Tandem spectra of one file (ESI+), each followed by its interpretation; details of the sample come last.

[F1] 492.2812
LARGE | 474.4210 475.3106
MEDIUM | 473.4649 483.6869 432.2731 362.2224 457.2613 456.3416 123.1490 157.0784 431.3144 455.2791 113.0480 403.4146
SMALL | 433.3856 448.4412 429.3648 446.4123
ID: Best ion formula, uncertain: C23H42NO10+. This scan alone may not settle the call. tR 7.2 min.

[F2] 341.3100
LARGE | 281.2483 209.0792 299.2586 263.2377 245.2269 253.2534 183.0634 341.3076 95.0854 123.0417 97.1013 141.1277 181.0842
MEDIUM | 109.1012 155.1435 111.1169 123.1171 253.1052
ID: By mass alone: 141.1277 C9H17O+, 123.1171 C9H15+, 111.1169 C8H15+, 109.1012 C8H13+, 97.1013 C7H13+, 95.0854 C7H11+. No formula scored well. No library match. tR 9.8 min.

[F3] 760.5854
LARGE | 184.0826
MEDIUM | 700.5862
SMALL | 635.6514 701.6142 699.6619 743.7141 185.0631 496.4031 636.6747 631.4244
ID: Best ion formula, uncertain: C42H83NO8P+. tR 20.2 min.

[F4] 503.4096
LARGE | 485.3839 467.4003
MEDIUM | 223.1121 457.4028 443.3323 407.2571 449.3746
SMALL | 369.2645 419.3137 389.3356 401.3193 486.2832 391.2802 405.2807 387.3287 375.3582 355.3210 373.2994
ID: The ion is C32H55O4+. This scan alone may not settle the call. Much of the strong signal is not assigned to this ion. tR 7.5 min.

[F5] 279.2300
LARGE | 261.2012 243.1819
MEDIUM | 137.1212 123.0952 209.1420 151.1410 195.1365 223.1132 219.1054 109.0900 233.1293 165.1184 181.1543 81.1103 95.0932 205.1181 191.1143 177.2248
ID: The ion is C18H31O2+. This scan alone may not settle the call. Much of the strong signal is not assigned to this ion. tR 9.5 min.

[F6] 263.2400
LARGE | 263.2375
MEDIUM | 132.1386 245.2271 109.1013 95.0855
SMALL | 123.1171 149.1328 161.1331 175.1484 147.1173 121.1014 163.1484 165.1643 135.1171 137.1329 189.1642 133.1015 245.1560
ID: No formula scored well. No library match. tR 9.8 min.

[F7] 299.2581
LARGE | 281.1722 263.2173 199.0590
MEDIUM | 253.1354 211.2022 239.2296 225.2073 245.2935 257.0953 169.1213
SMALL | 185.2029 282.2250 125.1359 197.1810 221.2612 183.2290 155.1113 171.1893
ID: Best ion formula, uncertain: C18H35O3+. Much of the strong signal is not assigned to this ion. tR 9.8 min.

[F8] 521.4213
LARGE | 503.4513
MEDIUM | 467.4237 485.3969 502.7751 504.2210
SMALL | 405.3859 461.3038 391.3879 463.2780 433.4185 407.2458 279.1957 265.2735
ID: Best ion formula, uncertain: C32H57O5+. This scan alone may not settle the call. Much of the strong signal is not assigned to this ion. tR 8.5 min.

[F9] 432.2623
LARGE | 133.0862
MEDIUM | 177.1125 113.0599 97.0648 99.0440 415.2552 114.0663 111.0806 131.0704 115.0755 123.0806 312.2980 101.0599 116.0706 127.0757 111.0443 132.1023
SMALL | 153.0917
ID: By mass alone: 133.0862 C6H13O3+, 132.1023 C6H14NO2+, 127.0757 C7H11O2+, 116.0706 C5H10NO2+, 111.0443 C6H7O2+. Often a marker: 133.0862 (polyethylene glycol unit); isomers are possible. No formula scored well. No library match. tR 2.5 min.

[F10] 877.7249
LARGE | 597.5451 [C37H73O5+] 623.6038 621.5825 595.5779 [C40H76NaO+]
MEDIUM | 575.6100 [C40H79O+]
SMALL | 598.5686 601.5751 859.8602 573.5534 622.7139
ID: Ion C55H98NaO6+, likely [M+Na]+ of C55H98O6; structure open. Likely class: Glycerolipids. This scan alone may not settle the call. (p = 0.90). tR 27.3 min.

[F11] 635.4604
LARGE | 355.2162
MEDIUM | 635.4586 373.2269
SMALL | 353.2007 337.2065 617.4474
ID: Candidate ion formulas, none certain: C43H59N2O2+, score 0.18. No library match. tR 9.8 min.

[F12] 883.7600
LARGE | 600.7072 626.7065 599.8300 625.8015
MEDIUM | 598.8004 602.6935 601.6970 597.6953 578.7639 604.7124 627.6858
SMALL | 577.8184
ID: Best ion formula, uncertain: C55H102NaO6+. The selected precursor is its M+2 isotope peak. tR 28.3 min.

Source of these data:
Organism or sample type: Homo sapiens
Instrument: LTQ Velos ETD
Method: LC-MS/MS lipidomics, positive mode
Material: blood plasma
Project: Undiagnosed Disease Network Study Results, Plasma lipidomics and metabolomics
